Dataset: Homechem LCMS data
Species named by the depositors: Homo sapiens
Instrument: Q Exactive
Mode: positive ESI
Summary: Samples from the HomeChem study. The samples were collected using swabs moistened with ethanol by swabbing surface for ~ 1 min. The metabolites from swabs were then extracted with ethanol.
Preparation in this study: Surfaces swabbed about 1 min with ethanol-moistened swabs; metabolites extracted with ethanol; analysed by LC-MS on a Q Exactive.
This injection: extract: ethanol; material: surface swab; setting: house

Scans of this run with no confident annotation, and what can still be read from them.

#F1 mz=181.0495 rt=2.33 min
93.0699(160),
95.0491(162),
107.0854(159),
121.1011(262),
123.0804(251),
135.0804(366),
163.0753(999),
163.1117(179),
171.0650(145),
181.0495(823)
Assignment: Neutral losses: C3H2O3 to 95.0491. Ion formula C9H9O4+; adduct and structure open. May be an in-source fragment. Some main peaks are unassigned, so the spectrum may be mixed.

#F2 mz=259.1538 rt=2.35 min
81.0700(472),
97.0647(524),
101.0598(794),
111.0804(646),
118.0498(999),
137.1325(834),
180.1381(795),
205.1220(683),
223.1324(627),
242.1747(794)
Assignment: Neutral losses: 2 H2O to 223.1324, 3 H2O to 205.1220. Fragments with one fitting formula: 137.1325 C10H17+, 111.0804 C7H11O+, 101.0598 C5H9O2+, 97.0647 C6H9O+, 81.0700 C6H9+.

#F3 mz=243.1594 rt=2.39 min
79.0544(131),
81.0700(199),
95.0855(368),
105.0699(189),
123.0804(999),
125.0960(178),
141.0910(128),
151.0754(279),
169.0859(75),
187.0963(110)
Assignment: Neutral losses: C4H8 to 187.0963. Likely formula C13H22O4 ([M+H]+, ion C13H23O4+).

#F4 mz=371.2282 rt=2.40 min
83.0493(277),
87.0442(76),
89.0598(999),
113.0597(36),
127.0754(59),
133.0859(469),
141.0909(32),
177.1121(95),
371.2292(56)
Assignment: [M+H]+ of C16H34O9; a weak lead is Octaethylene glycol, OCCOCCOCCOCCOCCOCCOCCOCCO or something close to it. Likely class: Organooxygen compounds.
Candidates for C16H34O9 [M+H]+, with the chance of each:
Octaethylene glycol, OCCOCCOCCOCCOCCOCCOCCOCCO: 22%
other: 78%

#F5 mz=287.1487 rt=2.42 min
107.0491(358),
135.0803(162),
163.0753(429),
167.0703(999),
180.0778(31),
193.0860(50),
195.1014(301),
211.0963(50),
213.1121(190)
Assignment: [M+H]+ of C14H22O6; best candidate, uncertain: COc1cc(CCCO)cc(OC)c1OC(CO)CO. Likely class: Benzene and substituted derivatives.
Candidates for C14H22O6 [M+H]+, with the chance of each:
COc1cc(CCCO)cc(OC)c1OC(CO)CO: 68%
other: 32%

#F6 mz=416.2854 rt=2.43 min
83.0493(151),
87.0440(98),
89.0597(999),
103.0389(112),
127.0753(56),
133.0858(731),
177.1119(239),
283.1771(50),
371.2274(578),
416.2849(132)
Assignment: Neutral losses: C2H7N to 371.2274. Likely formula C18H38O9 ([M+NH4]+, ion C18H42NO9+). Likely class: Organooxygen compounds.
Candidates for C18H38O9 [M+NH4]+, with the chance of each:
3,6,9,12,15,18,21,24-octaoxahexacosan-1-ol, CCOCCOCCOCCOCCOCCOCCOCCOCCO: 41%
other: 59%

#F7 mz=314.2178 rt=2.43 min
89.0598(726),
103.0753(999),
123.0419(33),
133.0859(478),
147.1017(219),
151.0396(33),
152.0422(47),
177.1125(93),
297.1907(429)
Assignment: Neutral losses: NH3 to 297.1907. Likely hexaethylene glycol monomethyl ether, COCCOCCOCCOCCOCCOCCO (C13H28O7, [M+NH4]+). Likely class: Organooxygen compounds.
Candidates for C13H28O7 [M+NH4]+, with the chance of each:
hexaethylene glycol monomethyl ether, COCCOCCOCCOCCOCCOCCO: 80%
other: 20%

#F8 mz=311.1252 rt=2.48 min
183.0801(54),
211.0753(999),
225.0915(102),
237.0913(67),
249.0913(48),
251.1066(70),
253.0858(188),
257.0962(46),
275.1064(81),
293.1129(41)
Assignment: Ranked ion formulas (unconfirmed): C17H20NaO4+, score 0.20.

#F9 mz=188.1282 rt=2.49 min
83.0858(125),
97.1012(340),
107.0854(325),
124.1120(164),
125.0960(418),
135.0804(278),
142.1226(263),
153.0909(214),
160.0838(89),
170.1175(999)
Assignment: Neutral losses: H2O to 170.1175, H2O + NH3 to 153.0909, CH2O2 to 142.1226, CH2O2 + H2O to 124.1120. [M+H]+ of C9H17NO3; best candidate, uncertain: 9-amino-9-oxononanoic acid, NC(=O)CCCCCCCC(=O)O. Likely class: Fatty Acyls.
Candidates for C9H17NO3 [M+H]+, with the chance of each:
9-amino-9-oxononanoic acid, NC(=O)CCCCCCCC(=O)O: 52%
8-amino-7-oxononanoic acid, CC(N)C(=O)CCCCCC(=O)O: 7%
8-amino-2-methyl-8-oxooctanoic acid, CC(CCCCCC(N)=O)C(=O)O: 5%
other: 36%

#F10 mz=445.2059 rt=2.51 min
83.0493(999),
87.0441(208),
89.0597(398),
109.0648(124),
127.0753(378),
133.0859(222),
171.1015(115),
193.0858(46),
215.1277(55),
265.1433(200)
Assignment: Neutral losses: C6H12O6 to 265.1433. Likely formula C21H32O10 ([M+H]+, ion C21H33O10+).

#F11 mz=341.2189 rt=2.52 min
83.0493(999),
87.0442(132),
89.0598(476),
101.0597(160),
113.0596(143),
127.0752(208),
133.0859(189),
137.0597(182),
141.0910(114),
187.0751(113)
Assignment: Tentative composition C15H33O8+. This scan alone may not settle the call.
Candidates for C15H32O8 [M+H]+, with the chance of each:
COCCOCCOCCOCCOCCOCCOCCO: 36%
other: 64%

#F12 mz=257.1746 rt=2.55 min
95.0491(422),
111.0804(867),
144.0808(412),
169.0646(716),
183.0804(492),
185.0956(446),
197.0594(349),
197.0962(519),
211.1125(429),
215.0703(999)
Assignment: Ion formula C14H25O4+; adduct and structure open. This scan alone may not settle the call. Some main peaks are unassigned, so the spectrum may be mixed.

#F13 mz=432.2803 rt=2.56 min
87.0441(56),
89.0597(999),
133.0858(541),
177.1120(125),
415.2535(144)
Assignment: Neutral losses: NH3 to 415.2535. Likely Nonaethylene glycol, OCCOCCOCCOCCOCCOCCOCCOCCOCCO (C18H38O10, [M+NH4]+). Likely class: Organooxygen compounds.
Candidates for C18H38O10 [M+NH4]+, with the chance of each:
Nonaethylene glycol, OCCOCCOCCOCCOCCOCCOCCOCCOCCO: 88%
other: 12%

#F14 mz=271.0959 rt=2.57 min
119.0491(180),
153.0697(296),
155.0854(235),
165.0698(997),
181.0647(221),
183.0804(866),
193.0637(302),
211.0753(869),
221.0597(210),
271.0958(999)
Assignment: Neutral losses: C2H4O2 to 211.0753. [M+H]+ of C16H14O4; a weak lead is COc1cc(C=Cc2ccc(O)c(C=O)c2)ccc1O or something close to it. Likely class: Stilbenes.
Candidates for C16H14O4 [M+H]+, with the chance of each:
COc1cc(C=Cc2ccc(O)c(C=O)c2)ccc1O: 12%
COc1cc(C=Cc2ccc(O)cc2)cc(C=O)c1O (in silico): 5%
other: 83%

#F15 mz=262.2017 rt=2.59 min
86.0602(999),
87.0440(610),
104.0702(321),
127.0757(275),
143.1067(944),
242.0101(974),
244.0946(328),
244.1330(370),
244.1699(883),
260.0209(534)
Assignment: Tentative composition C13H28NO4+. This scan alone may not settle the call.

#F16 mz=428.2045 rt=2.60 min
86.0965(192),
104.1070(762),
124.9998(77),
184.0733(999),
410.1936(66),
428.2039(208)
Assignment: Probably LPC 9:1;O2, C17H34NO9P, as [M+H]+.

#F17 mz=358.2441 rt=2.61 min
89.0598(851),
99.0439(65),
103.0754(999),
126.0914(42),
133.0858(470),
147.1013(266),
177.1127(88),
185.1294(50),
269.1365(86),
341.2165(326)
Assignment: Neutral losses: NH3 to 341.2165. Likely COCCOCCOCCOCCOCCOCCOCCO (C15H32O8, [M+NH4]+). Likely class: Organooxygen compounds.
Candidates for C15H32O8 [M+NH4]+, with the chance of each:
COCCOCCOCCOCCOCCOCCOCCO: 74%
other: 26%

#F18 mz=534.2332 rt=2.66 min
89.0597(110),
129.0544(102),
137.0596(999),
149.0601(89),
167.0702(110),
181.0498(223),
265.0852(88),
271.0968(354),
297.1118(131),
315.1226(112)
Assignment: Likely formula C27H32O10 ([M+NH4]+, ion C27H36NO10+).
Candidates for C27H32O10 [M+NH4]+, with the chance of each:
COc1cc(C(O)C(CO)Oc2ccc(C(O)C(CO)c3ccc(O)c(OC)c3)cc2OC)ccc1O: 32%
COc1cc(C(O)C(CO)Oc2ccc(C(O)C(CO)Oc3ccccc3OC)cc2OC)ccc1O: 6%
other: 62%

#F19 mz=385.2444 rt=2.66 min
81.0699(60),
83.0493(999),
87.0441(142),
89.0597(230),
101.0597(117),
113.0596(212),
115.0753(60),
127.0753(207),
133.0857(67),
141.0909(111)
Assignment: Likely formula C17H36O9 ([M+H]+, ion C17H37O9+).

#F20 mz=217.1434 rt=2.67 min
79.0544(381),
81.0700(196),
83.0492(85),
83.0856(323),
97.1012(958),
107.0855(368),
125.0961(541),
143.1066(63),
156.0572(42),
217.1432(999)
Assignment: Tentatively the lipid MG 8:0;O (C11H22O5, [M+H-H2O]+).

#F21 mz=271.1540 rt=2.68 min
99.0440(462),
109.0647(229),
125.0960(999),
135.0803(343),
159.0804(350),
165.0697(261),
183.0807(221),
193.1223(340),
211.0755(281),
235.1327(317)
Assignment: Neutral losses: 2 H2O to 235.1327. Likely formula C14H22O5 ([M+H]+, ion C14H23O5+).

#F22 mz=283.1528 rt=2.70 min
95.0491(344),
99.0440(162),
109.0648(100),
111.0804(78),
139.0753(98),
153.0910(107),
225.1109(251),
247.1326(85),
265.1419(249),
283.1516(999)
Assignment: Neutral losses: H2O to 265.1419, 2 H2O to 247.1326. Fragments with one fitting formula: 111.0804 C7H11O+, 109.0648 C7H9O+, 99.0440 C5H7O2+, 95.0491 C6H7O+.

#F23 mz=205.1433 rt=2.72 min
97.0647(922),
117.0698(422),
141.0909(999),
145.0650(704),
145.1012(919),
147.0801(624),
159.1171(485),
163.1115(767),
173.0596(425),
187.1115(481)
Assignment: Likely formula C10H20O4 ([M+H]+, ion C10H21O4+).

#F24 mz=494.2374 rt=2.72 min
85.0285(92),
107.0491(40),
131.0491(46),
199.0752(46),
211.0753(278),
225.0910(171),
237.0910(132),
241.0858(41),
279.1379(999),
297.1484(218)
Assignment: Likely formula C25H32O9 ([M+NH4]+, ion C25H36NO9+). Some main peaks are unassigned, so the spectrum may be mixed.

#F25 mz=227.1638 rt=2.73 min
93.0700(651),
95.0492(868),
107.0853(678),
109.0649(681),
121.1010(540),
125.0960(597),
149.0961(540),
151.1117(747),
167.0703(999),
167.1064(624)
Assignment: Likely formula C13H22O3 ([M+H]+, ion C13H23O3+).
Candidates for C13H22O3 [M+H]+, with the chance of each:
CC1=CC(O)CC(C)(C)C1(O)C=CC(C)O: 10%
other: 90%

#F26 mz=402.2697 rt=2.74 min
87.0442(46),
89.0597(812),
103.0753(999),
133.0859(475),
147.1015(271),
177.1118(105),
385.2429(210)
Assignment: Neutral losses: NH3 to 385.2429. Likely COCCOCCOCCOCCOCCOCCOCCOCCO (C17H36O9, [M+NH4]+). Likely class: Organooxygen compounds.
Candidates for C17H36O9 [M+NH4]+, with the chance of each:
COCCOCCOCCOCCOCCOCCOCCOCCO: 76%
other: 24%

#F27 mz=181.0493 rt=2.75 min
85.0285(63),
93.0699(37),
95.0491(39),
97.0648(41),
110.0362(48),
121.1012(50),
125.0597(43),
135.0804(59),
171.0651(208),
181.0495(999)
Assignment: Neutral losses: C3H2O3 to 95.0491. Ion formula C9H9O4+; adduct and structure open.

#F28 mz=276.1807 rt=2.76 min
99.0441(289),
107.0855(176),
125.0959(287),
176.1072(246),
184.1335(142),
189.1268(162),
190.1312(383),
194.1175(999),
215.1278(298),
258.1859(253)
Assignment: Likely formula C13H25NO5 ([M+H]+, ion C13H26NO5+). This scan alone may not settle the call.

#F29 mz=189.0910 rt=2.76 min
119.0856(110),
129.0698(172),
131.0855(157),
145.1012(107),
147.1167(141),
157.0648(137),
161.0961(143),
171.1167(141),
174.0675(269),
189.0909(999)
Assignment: Neutral losses: CO to 161.0961, CH4O to 157.0648, CO2 to 145.1012, C2H4O2 to 129.0698. Ion formula C12H13O2+; adduct and structure open. This scan alone may not settle the call.

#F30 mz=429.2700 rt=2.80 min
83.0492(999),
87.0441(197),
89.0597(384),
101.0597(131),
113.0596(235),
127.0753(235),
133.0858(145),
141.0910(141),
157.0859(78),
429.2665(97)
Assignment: Likely formula C19H40O10 ([M+H]+, ion C19H41O10+).
